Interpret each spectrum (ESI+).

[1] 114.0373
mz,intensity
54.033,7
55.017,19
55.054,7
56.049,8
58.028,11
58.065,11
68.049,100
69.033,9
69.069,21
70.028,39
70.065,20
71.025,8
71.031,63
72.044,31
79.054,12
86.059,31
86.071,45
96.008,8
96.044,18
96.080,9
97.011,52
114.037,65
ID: Ion formula C4H5N2O2+; adduct and structure open. The selected precursor is its M+1 isotope peak. It comes off at 0.2 min.

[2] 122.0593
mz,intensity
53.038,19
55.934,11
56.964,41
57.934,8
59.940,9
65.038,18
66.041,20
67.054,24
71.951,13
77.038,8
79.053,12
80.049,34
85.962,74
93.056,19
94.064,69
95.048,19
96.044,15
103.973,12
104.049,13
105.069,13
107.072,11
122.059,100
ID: Ion formula C7H8NO+; adduct and structure open. Estimated probability 0.98. It comes off at 0.2 min.
Peaks:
53.038 C4H5+ loss of C3H3NO
65.038 C5H5+ loss of C2H3NO
67.054 C5H7+ loss of C2HNO
77.038 C6H5+ loss of CH3NO
79.053 C6H7+ loss of HNCO
80.049 C5H6N+ loss of C2H2O
93.056 C6H7N+•
94.064 C6H8N+ loss of CO
95.048 C6H7O+ loss of HCN
96.044 C5H6NO+ loss of C2H2
104.049 C7H6N+ loss of H2O
122.059 C7H8NO+ (precursor)

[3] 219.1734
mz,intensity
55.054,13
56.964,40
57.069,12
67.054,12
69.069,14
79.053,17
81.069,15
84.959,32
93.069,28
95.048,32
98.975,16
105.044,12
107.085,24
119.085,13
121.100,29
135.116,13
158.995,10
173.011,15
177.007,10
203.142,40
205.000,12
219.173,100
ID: Ion formula C15H23O+; adduct and structure open. Estimated probability 1.00. It comes off at 0.4 min.
Peaks:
55.054 C4H7+ loss of C11H16O
57.069 C4H9+ loss of C11H14O
67.054 C5H7+ loss of C10H16O
69.069 C5H9+ loss of C10H14O
79.053 C6H7+ loss of C9H16O
81.069 C6H9+ loss of C9H14O
93.069 C7H9+ loss of C8H14O
95.048 C6H7O+ loss of C9H16
107.085 C8H11+ loss of C7H12O
119.085 C9H11+ loss of C6H12O
121.100 C9H13+ loss of C6H10O
135.116 C10H15+ loss of C5H8O
203.142 C14H19O+ loss of CH4
219.173 C15H23O+ (precursor)
Candidates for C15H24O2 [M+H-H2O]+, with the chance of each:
3,5-Di-tert-butyl-4-hydroxybenzyl alcohol, CC(C)(C)c1cc(CO)cc(C(C)(C)C)c1O: 0.28
something else: 0.72

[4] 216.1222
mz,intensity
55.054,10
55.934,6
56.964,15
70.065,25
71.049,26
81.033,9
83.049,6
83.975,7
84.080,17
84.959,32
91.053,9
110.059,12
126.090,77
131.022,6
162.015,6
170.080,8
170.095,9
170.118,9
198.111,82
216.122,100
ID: Likely formula C10H17NO4 ([M+H]+, ion C10H18NO4+). Estimated probability 0.74. It comes off at 0.6 min.
Peaks:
55.054 C4H7+ loss of C6H11NO4
70.065 C4H8N+ loss of C6H10O4
71.049 C4H7O+ loss of C6H11NO3
81.033 C5H5O+ loss of C5H13NO3
83.049 C5H7O+ loss of C5H11NO3
84.080 C5H10N+ loss of C5H8O4
91.053 C7H7+ loss of C3H11NO4
110.059 C6H8NO+ loss of C4H10O3
126.090 C7H12NO+ loss of C3H6O3
170.080 C8H12NO3+ loss of C2H6O
198.111 C10H16NO3+ loss of H2O
216.122 C10H18NO4+ (precursor)

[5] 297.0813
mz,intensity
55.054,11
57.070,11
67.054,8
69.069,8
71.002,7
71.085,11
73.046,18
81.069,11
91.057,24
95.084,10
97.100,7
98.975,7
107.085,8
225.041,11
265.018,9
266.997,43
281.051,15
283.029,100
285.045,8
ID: Fragments with one fitting formula: 95.084 C7H11+, 81.069 C6H9+, 71.085 C5H11+, 69.069 C5H9+, 67.054 C5H7+, 57.070 C4H9+, 55.054 C4H7+. It comes off at 0.8 min.

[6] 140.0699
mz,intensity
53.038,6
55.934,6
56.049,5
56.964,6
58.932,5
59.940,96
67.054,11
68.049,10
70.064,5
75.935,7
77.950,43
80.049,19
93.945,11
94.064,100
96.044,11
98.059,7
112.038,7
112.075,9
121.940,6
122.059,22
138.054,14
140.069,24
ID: Ion formula C7H10NO2+; adduct and structure open. It comes off at 0.8 min.

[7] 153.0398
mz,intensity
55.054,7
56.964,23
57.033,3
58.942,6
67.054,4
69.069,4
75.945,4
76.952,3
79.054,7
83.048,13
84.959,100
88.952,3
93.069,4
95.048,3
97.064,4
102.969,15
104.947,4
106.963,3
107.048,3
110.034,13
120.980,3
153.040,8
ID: Best ion formula, uncertain: C5H5N4O2+. This spectrum alone may not be enough to confirm it. Much of the strong signal is not assigned to this ion. It comes off at 0.8 min.

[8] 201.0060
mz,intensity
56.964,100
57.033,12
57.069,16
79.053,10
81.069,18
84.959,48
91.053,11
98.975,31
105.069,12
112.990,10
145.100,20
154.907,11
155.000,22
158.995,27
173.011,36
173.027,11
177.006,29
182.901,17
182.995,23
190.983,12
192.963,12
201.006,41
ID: Reads as calcium adduct ion (CaC6H9O5+). Estimated probability 0.59. It comes off at 0.8 min.

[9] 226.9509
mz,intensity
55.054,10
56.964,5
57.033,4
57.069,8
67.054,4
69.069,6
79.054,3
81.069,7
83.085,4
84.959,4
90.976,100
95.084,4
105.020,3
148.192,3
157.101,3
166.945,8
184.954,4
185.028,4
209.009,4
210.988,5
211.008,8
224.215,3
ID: Reads as salt cluster ion (C3H3O6Na4+). This scan alone may not settle the call. Estimated probability 0.95. It comes off at 0.9 min.

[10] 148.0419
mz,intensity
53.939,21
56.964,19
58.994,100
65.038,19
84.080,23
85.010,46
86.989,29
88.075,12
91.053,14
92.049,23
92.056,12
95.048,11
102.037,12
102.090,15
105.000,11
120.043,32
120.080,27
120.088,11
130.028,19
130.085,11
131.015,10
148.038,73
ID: Mass differences fit NH3 to 131.015, CH2O2 to 102.037. Fragments with one fitting formula: 88.075 C4H10NO+, 84.080 C5H10N+. It comes off at 1.0 min.

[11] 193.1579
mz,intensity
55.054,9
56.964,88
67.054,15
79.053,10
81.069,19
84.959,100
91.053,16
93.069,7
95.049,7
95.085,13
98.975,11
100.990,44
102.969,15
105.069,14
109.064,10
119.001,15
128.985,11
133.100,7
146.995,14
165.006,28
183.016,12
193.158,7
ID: Best ion formula, uncertain: C13H21O+. This ion alone may not settle the call. Much of the strong signal is not assigned to this ion. It comes off at 1.1 min.

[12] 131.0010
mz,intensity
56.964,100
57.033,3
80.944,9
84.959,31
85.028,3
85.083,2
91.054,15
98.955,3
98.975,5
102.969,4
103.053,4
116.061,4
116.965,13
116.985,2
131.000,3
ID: Reads as calcium adduct ion (CaC3H7O3+). Estimated probability 0.85. It comes off at 1.1 min.

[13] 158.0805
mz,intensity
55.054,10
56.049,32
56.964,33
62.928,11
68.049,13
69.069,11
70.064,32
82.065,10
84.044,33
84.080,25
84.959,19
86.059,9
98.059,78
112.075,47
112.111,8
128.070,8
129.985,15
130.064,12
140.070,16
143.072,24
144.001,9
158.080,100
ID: Best ion formula, uncertain: C7H12NO3+. Estimated probability 0.58. It comes off at 1.1 min.
Peaks:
55.054 C4H7+ loss of C3H5NO3
56.049 C3H6N+ loss of C4H6O3
68.049 C4H6N+ loss of C3H6O3
69.069 C5H9+ loss of C2H3NO3
70.064 C4H8N+ loss of C3H4O3
82.065 C5H8N+ loss of C2H4O3
84.044 C4H6NO+ loss of C3H6O2
84.080 C5H10N+ loss of C2H2O3
86.059 C4H8NO+ loss of C3H4O2
98.059 C5H8NO+ loss of C2H4O2
112.075 C6H10NO+ loss of CH2O2
128.070 C6H10NO2+ loss of CH2O
140.070 C7H10NO2+ loss of H2O
158.080 C7H12NO3+ (precursor)
Candidates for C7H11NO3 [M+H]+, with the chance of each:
N-acetylproline, CC(=O)N1CCCC1C(=O)O: 0.20
something else: 0.80

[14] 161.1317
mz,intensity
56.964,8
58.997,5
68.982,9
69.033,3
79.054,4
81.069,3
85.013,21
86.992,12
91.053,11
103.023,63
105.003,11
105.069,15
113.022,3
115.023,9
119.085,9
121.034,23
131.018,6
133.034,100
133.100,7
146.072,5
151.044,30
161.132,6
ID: Ion formula C12H17+; adduct and structure open. This scan alone may not settle the call. Much of the strong signal is not assigned to this ion. It comes off at 1.1 min.

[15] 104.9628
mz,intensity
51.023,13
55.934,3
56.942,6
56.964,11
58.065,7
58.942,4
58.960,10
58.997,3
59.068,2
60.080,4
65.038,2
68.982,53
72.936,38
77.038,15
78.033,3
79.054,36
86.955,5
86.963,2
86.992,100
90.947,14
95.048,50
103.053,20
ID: Mass differences fit CH4O to 72.936. It comes off at 1.2 min.

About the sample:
Instrument: Orbitrap Fusion Lumos
Run details: run type: blank; method: C18 HSS T3, positive mode
Dataset: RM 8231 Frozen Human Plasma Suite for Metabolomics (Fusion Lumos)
